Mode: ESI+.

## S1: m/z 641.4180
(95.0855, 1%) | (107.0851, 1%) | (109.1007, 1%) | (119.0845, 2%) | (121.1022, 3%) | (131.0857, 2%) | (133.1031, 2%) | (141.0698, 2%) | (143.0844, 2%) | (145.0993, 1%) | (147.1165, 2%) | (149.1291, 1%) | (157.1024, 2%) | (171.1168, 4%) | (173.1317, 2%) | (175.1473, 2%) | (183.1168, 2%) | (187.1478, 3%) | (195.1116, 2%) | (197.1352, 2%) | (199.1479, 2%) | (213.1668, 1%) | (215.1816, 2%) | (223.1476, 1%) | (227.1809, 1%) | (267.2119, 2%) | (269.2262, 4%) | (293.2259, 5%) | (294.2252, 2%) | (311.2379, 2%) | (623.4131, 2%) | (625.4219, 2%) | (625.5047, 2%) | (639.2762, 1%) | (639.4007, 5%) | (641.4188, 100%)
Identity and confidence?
Fragments with one fitting formula: 171.1168 C13H15+, 149.1291 C6H17N2O2+, 147.1165 C11H15+, 141.0698 C11H9+, 131.0857 C10H11+, 109.1007 C8H13+, 107.0851 C8H11+, 95.0855 C7H11+. Formula: undetermined. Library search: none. tR 495 s.

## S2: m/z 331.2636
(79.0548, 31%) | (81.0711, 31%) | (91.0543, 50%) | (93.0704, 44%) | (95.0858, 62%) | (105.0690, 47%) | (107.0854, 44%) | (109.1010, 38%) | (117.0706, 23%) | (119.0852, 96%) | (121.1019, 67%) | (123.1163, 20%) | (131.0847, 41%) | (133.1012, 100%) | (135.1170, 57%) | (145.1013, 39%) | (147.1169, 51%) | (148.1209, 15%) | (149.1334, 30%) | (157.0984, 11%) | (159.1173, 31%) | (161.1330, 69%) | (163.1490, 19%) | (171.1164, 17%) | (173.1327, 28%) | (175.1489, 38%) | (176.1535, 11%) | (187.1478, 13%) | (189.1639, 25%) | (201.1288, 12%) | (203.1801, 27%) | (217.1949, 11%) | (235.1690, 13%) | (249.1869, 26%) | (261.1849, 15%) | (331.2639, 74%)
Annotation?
Tentatively the lipid FA 22:4;O (C22H36O3, [M+H-H2O]+). tR 508 s.
Annotated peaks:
  79.0548 C6H7+
  91.0543 C7H7+
  93.0704 C7H9+
  95.0858 C7H11+
  107.0854 C8H11+
  109.1010 C8H13+
  117.0706 C9H9+
  119.0852 C9H11+
  121.1019 C9H13+
  123.1163 C9H15+
  133.1012 C10H13+
  135.1170 C10H15+
  145.1013 C11H13+
  147.1169 C11H15+
  149.1334 C11H17+
  159.1173 C12H15+
  161.1330 C12H17+
  163.1490 C12H19+
  171.1164 C13H15+
  173.1327 C13H17+
  175.1489 C13H19+
  187.1478 C14H19+
  189.1639 C14H21+
  203.1801 C15H23+
  217.1949 C16H25+
  235.1690 C15H23O2+ (loss of C7H12)
  261.1849 C17H25O2+ (loss of C5H10)
  331.2639 precursor

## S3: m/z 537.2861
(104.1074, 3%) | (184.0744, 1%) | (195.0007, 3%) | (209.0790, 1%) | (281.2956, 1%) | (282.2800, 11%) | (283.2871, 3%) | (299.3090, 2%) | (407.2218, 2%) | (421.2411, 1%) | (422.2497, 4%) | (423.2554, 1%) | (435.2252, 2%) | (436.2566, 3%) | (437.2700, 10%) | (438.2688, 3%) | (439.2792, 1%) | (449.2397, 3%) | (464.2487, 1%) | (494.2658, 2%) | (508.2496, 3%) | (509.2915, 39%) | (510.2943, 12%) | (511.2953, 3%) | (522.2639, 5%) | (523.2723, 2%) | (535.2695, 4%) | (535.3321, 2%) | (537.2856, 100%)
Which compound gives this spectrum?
Tentative composition C33H37N4O3+. tR 511 s.
Annotated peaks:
  104.1074 C5H14NO+
  422.2497 C30H32NO+
  437.2700 C29H33N4+
  509.2915 C32H37N4O2+ (loss of CO)
  522.2639 C32H34N4O3+•
  523.2723 C32H35N4O3+ (loss of CH2)
  537.2856 precursor
Structure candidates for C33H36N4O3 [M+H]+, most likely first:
  C=Cc1c2[nH]c(c1C)C=C1NC(=C3CC(=O)OC(=O)c4c3[nH]c(c4C)C=c3[nH]c(c(C)c3CC)=C2)C(CC)C1C (0.10)
  C=CC1=C(C)C2=CC3=NC(C4C(=O)OC(=O)c5c4[nH]c(c5C)C=c4[nH]c(c(C)c4CC)=CC1=N2)C(CCC)C3C (0.07)
  C=Cc1c(C)c2cc3nc(c(C)c4nc(cc5[nH]c(cc1[nH]2)c(C)c5CC)C(C)=C4)C(CCC(=O)OC=O)C3C (0.05)
  other (0.78)

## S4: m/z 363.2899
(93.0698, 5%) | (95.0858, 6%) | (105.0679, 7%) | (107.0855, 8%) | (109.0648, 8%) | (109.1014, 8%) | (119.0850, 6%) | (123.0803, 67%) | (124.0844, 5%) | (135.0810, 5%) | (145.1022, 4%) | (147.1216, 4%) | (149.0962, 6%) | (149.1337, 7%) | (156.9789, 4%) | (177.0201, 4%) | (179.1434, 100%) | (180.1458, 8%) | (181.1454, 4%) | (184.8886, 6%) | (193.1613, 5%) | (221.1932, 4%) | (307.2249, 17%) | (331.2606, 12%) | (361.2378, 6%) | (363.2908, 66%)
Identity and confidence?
Tentatively methyl 11-(3,4-dimethyl-5-pentylfuran-2-yl)undec-10-enoate, CCCCCc1oc(C=CCCCCCCCCC(=O)OC)c(C)c1C or a related isomer (C23H38O3, [M+H]+). tR 514 s.
Annotated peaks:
  93.0698 C7H9+
  95.0858 C7H11+
  107.0855 C8H11+
  109.0648 C7H9O+
  109.1014 C8H13+
  119.0850 C9H11+
  123.0803 C8H11O+
  135.0810 C9H11O+
  145.1022 C11H13+
  149.0962 C10H13O+
  179.1434 C12H19O+
  363.2908 precursor
Structure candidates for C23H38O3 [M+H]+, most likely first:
  methyl 11-(3,4-dimethyl-5-pentylfuran-2-yl)undec-10-enoate, CCCCCc1oc(C=CCCCCCCCCC(=O)OC)c(C)c1C (0.54)
  other (0.46)

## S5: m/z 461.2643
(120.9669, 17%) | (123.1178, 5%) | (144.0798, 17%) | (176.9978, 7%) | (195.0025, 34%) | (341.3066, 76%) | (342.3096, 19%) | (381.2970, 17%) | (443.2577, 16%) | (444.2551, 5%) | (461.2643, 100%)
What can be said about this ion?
Composition C21H43NaO7P+; not identified further. tR 518 s.

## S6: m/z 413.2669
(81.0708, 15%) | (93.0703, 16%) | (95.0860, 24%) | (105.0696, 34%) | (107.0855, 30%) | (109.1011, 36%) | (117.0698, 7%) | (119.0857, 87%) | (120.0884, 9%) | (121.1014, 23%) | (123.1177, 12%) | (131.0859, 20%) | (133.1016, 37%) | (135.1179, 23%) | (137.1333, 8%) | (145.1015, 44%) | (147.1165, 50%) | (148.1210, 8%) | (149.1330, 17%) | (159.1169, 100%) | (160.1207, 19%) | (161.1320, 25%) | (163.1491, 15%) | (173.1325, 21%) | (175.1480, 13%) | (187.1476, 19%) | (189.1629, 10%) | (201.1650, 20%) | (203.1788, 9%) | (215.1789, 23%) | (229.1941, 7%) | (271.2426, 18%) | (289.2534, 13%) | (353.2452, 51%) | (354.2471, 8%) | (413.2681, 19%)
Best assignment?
C24H38NaO4+; most likely C24H38O4 as [M+Na]+. No structure assigned. tR 522 s.
Annotated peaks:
  81.0708 C6H9+
  93.0703 C7H9+
  95.0860 C7H11+
  105.0696 C8H9+
  107.0855 C8H11+
  109.1011 C8H13+
  117.0698 C9H9+
  119.0857 C9H11+
  121.1014 C9H13+
  123.1177 C9H15+
  131.0859 C10H11+
  133.1016 C10H13+
  135.1179 C10H15+
  137.1333 C10H17+
  145.1015 C11H13+
  147.1165 C11H15+
  149.1330 C11H17+
  159.1169 C12H15+
  161.1320 C12H17+
  163.1491 C12H19+
  173.1325 C13H17+
  175.1480 C13H19+
  187.1476 C14H19+
  201.1650 C15H21+
  203.1788 C15H23+
  215.1789 C16H23+
  271.2426 C20H31+
  289.2534 C20H33O+
  353.2452 C22H34NaO2+ (loss of C2H4O2)
  413.2681 precursor

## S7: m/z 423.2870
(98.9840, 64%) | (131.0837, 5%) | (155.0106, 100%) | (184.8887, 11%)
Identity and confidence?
Likely the lipid LPA O-18:1 (C21H43O6P, [M+H]+). tR 538 s.
Annotated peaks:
  98.9840 H4O4P+
  155.0106 C3H8O5P+

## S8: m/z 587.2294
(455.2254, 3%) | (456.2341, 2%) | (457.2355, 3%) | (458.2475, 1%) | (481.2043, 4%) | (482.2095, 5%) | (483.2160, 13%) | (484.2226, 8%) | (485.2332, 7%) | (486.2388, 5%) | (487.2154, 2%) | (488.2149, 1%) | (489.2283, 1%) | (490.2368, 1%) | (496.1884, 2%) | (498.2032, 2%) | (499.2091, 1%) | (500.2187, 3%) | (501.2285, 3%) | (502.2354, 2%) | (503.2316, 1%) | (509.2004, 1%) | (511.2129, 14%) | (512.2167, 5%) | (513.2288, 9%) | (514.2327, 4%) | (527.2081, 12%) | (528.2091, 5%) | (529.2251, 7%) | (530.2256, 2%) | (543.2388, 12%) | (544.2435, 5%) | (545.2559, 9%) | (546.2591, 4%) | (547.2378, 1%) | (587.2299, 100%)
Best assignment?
Losses from the precursor: CO2 to 543.2388, C2H4O2 to 527.2081, C2H2O3 to 513.2288, C3H2O3 to 501.2285. Formula: undetermined. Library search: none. tR 539 s.

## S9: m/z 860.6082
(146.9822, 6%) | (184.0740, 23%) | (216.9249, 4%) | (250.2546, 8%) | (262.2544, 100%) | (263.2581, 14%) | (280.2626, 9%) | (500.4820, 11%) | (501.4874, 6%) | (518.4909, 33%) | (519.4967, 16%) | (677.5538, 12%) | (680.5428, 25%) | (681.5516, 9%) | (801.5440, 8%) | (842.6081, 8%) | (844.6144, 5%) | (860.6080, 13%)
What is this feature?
Composition C46H86NO13+; not identified further. tR 561 s.

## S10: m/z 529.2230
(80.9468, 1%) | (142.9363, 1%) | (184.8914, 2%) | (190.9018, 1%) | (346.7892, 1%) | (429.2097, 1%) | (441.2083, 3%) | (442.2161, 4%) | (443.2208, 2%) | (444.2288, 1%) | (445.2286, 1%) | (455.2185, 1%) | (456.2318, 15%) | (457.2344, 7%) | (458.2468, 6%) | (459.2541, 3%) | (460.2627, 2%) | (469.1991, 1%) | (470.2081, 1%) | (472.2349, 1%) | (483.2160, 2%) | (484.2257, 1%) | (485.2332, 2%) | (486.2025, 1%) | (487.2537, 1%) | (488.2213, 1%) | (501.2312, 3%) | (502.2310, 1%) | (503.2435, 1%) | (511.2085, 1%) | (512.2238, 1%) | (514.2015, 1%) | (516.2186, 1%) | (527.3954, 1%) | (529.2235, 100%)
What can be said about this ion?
Tentative composition C33H29N4O3+. This scan alone may not settle the call. tR 568 s.

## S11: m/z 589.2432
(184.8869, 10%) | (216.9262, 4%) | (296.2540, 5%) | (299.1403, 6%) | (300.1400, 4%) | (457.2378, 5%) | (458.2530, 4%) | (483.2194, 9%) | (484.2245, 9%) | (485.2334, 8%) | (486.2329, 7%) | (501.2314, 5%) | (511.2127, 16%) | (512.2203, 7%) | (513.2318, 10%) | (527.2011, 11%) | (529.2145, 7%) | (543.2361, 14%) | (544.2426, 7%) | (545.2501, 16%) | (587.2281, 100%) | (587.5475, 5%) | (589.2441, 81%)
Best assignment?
Tentative composition C35H33N4O5+. tR 575 s.

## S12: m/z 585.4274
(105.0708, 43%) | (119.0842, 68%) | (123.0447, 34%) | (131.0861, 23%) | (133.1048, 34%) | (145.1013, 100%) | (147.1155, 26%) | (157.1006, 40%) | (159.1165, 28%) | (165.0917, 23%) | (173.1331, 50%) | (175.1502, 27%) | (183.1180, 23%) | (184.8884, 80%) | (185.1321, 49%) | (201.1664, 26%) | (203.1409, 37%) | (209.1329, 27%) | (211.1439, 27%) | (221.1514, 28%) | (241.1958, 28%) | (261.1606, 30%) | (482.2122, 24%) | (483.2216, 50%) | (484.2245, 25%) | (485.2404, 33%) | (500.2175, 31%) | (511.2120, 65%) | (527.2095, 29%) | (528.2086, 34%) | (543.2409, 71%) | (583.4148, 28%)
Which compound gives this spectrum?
Tentative composition C35H57N2O5+. tR 578 s.

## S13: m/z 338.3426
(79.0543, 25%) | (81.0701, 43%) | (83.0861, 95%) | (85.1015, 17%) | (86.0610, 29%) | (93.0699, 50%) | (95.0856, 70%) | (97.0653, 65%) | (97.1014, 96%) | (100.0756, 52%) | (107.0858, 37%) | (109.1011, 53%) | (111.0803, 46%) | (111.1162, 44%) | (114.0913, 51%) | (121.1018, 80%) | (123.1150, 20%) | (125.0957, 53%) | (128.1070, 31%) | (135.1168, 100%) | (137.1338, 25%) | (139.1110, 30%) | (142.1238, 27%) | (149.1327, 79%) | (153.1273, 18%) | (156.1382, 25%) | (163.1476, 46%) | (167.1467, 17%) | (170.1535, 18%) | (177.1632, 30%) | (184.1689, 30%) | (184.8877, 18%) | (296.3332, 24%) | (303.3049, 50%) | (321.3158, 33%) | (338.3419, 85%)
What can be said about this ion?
C22H44NO+; most likely C22H43NO as [M+H]+. No structure assigned. Likely class: Fatty Acyls. tR 586 s.
Annotated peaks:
  79.0543 C6H7+
  81.0701 C6H9+
  83.0861 C6H11+
  85.1015 C6H13+
  86.0610 C4H8NO+
  93.0699 C7H9+
  95.0856 C7H11+
  97.0653 C6H9O+
  97.1014 C7H13+
  100.0756 C5H10NO+
  107.0858 C8H11+
  109.1011 C8H13+
  111.0803 C7H11O+
  111.1162 C8H15+
  114.0913 C6H12NO+
  121.1018 C9H13+
  125.0957 C8H13O+
  128.1070 C7H14NO+
  135.1168 C10H15+
  139.1110 C9H15O+
  142.1238 C8H16NO+
  149.1327 C11H17+
  153.1273 C10H17O+
  156.1382 C9H18NO+
  163.1476 C12H19+
  170.1535 C10H20NO+
  177.1632 C13H21+
  184.1689 C11H22NO+
  303.3049 C22H39+ (loss of H2O + NH3)
  321.3158 C22H41O+ (loss of NH3)
  338.3419 precursor

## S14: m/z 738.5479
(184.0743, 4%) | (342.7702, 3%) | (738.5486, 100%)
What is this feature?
C42H77NO7P+; most likely C42H76NO7P as [M+H]+. No structure assigned. Likely class: Glycerophospholipids. This scan alone may not settle the call. tR 598 s.
Annotated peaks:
  184.0743 C5H15NO4P+
  738.5486 precursor

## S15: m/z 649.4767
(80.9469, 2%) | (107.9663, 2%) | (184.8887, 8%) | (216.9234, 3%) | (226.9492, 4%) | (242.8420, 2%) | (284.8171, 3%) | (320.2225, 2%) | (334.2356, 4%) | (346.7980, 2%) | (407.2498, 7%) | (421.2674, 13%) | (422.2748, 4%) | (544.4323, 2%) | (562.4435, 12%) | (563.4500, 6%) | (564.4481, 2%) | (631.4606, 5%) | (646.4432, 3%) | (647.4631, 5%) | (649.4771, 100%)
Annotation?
Composition C35H66N2NaO7+; not identified further. This scan alone may not settle the call. tR 611 s.

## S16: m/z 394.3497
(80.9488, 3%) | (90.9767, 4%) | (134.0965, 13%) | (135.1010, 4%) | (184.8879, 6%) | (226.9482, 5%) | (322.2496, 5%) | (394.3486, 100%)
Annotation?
[M+H]+ of C28H43N; best candidate, uncertain: DODPA, CC(C)(C)CC(C)(C)c1ccc(Nc2ccc(C(C)(C)CC(C)(C)C)cc2)cc1. tR 616 s.

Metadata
Source: Kyphosus
Acquired on: maXis
Method: polar C18, ESI positive, DDA, maXis HD
Extract: 50% MeOH/H2O
Gut section: hindgut 3
Material: gut digesta
Title: Fishgut Samples from Kona June 2019
